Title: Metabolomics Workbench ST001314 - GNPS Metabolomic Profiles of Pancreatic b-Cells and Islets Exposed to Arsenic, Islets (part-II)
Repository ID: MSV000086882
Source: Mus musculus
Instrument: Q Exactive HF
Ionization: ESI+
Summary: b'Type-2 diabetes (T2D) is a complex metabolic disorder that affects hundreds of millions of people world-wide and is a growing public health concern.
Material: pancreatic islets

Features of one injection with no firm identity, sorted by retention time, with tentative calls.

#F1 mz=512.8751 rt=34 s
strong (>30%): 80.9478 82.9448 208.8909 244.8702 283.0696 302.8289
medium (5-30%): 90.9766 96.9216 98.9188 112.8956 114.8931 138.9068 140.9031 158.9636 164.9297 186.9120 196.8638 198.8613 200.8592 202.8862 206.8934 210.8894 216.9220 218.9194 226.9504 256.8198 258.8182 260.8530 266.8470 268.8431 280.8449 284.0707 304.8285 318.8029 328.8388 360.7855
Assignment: Reads as inorganic or metal-containing ion. Estimated probability 0.65.

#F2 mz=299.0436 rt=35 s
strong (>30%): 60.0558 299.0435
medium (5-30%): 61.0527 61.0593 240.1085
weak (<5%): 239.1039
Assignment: Tentative composition C8H17KN2NaO4S+. Another ion of the same compound would help confirm this.

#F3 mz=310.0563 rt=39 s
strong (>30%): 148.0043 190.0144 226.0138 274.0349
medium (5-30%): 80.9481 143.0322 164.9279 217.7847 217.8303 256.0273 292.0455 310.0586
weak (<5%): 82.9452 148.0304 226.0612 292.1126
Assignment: Ion C8H17NNaO8S+, likely [M+Na]+ of C8H17NO8S; structure open. Estimated probability 0.85.
Assigned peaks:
  m/z 143.0322 C4H8NaO4+
  m/z 148.0043 C2H7NNaO3S+
  m/z 190.0144 C4H9NNaO4S+
  m/z 292.0455 C8H15NNaO7S+
  m/z 310.0586 precursor
Possible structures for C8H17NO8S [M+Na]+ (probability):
  O=CC(NCCS(=O)(=O)O)C(O)C(O)C(O)CO (in silico) (18%)
  other (82%)

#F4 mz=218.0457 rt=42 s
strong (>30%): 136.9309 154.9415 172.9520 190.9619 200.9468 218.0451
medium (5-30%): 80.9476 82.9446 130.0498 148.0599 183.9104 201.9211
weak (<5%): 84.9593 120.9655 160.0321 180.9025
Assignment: Reads as inorganic or metal-containing ion. Estimated probability 0.65.

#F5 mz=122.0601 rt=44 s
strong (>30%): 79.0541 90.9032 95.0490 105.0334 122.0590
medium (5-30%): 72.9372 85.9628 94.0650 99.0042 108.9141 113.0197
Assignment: Tentatively Benzamide, NC(=O)c1ccccc1 or a related isomer (C7H7NO, [M+H]+). Class: Benzene and substituted derivatives. Estimated probability 0.65.
Assigned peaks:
  m/z 79.0541 C6H7+
  m/z 94.0650 C6H8N+
  m/z 95.0490 C6H7O+
  m/z 105.0334 C7H5O+
  m/z 122.0590 precursor
Possible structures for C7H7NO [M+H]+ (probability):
  Benzamide, NC(=O)c1ccccc1 (39%)
  O=C=NC1C=CCC=C1 (in silico) (3%)
  other (58%)

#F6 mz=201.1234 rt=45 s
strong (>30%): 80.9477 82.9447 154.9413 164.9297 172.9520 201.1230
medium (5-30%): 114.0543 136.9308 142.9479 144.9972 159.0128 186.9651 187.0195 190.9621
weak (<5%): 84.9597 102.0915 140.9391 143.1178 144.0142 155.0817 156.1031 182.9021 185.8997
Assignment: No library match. No formula scored well.

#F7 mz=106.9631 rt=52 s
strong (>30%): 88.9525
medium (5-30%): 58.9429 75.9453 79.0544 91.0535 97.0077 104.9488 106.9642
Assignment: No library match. No formula scored well. Neutral losses: H2O to 88.9525.

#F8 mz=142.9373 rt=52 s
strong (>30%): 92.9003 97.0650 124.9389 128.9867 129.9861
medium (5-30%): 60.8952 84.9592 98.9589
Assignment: Reads as inorganic or metal-containing ion. Estimated probability 0.65.
